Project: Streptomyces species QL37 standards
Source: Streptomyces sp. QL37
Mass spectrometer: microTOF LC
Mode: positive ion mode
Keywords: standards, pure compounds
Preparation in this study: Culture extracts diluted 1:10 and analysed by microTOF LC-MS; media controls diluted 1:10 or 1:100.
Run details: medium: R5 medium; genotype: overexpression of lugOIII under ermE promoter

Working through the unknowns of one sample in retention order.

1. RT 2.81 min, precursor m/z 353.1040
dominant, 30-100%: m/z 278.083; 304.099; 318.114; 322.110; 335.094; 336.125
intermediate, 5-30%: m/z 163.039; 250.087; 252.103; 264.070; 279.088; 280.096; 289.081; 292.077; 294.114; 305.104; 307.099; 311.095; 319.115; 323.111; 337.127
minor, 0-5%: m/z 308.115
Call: The ion is C20H17O6+. Some main peaks are unassigned, so the spectrum may be mixed.

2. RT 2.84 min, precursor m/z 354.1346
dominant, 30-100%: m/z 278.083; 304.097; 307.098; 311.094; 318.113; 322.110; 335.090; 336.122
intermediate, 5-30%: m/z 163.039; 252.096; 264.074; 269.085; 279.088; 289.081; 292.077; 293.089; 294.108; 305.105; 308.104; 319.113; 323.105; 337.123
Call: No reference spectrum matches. Candidate ion formulas, none certain: C19H21N3O2P+ (score 0.19, explains 82%). Losses from the precursor: H2O to 336.122, 2 H2O to 318.113.

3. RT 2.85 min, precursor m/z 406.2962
dominant, 30-100%: m/z 335.237 [C24H31O+ (H9NO3 lost)]; 353.250 [C24H33O2+ (2 H2O + NH3 lost)]
intermediate, 5-30%: m/z 119.085 [C9H11+]; 143.080; 145.103 [C11H13+]; 197.132 [C15H17+]; 199.151; 209.134 [C16H17+ (C8H23NO4 lost)]; 227.148; 243.138; 253.164; 279.180; 307.246; 308.240 [C22H30N+ (C2H10O4 lost)]; 316.101; 317.227 [C24H29+ (H11NO4 lost)]; 325.247; 336.237; 352.267 [C24H34NO+ (3 H2O lost)]; 354.256; 370.274 [C24H36NO2+ (2 H2O lost)]; 371.255 [C24H35O3+ (H2O + NH3 lost)]
Call: Tentatively CC(CCC(N)=O)C1CCC2C3C(O)CC4CC(O)CCC4(C)C3CC(=O)C12C (C24H39NO4, [M+H]+). Likely class: Steroids and steroid derivatives. Confidence 0.51.
Structure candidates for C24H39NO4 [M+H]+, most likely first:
  CC(CCC(N)=O)C1CCC2C3C(O)CC4CC(O)CCC4(C)C3CC(=O)C12C (51%)
  something else (49%)

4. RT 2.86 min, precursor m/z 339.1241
dominant, 30-100%: m/z 291.102 [C19H15O3+ (CH4O2 lost)]; 292.103; 293.119 [C19H17O3+ (CH2O2 lost)]; 319.096
intermediate, 5-30%: m/z 239.072 [C15H11O3+ (C5H8O2 lost)]; 248.086; 253.086 [C16H13O3+ (C4H6O2 lost)]; 261.092 [C18H13O2+ (C2H6O3 lost)]; 262.094; 263.081; 264.081; 275.102; 276.081; 277.085 [C18H13O3+ (C2H6O2 lost)]; 278.095; 279.096; 295.097 [C18H15O4+ (C2H4O lost)]; 296.105; 297.111 [C18H17O4+ (C2H2O lost)]; 303.102 [C20H15O3+ (2 H2O lost)]; 320.103; 321.109 [C20H17O4+ (H2O lost)]
Call: Ion C20H19O5+, likely [M+H]+ of C20H18O5; structure open. Confidence 0.80.

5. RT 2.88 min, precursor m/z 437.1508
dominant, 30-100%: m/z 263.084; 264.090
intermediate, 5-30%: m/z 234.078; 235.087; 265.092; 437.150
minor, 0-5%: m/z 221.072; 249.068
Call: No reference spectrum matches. Candidate ion formulas, none certain: C19H25N4O6S+ (score 0.18, explains 100%).

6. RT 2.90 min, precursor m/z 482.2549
dominant, 30-100%: m/z 105.067; 121.063 [C8H9O+]; 131.083; 143.082; 145.098; 147.080 [C10H11O+]; 157.097; 183.110; 207.116 [C16H15+]; 211.110 [C15H15O+]; 213.118; 221.129; 255.136 [C17H19O2+]; 272.157; 318.077; 464.245 [C28H34NO5+ (H2O lost)]; 482.253 [C28H36NO6+ precursor]
intermediate, 5-30%: m/z 155.085 [C12H11+]; 169.098; 197.100 [C7H17O6+]; 241.124 [C16H17O2+]; 265.125 [C18H17O2+]
Call: Ion formula probably C28H36NO6+. A better scan would help confirm this. Confidence 0.73.

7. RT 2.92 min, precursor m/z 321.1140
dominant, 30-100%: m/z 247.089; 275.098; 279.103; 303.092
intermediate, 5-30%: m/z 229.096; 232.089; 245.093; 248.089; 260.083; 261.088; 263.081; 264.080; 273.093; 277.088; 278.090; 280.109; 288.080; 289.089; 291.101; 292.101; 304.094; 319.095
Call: Ion formula probably C20H17O4+. A better scan would help confirm this. Some main peaks are unassigned, so the spectrum may be mixed.

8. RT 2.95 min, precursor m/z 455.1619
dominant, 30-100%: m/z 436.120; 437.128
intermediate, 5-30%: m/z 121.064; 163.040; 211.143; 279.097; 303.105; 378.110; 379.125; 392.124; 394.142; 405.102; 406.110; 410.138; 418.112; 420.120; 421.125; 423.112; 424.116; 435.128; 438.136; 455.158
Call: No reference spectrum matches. Candidate ion formulas, none certain: C19H27N4O7S+ (score 0.35, explains 79%); C27H23N2O5+ (score 0.15, explains 74%). Losses from the precursor: NH3 to 438.136, H2O + NH3 to 420.120, CH3NO to 410.138.
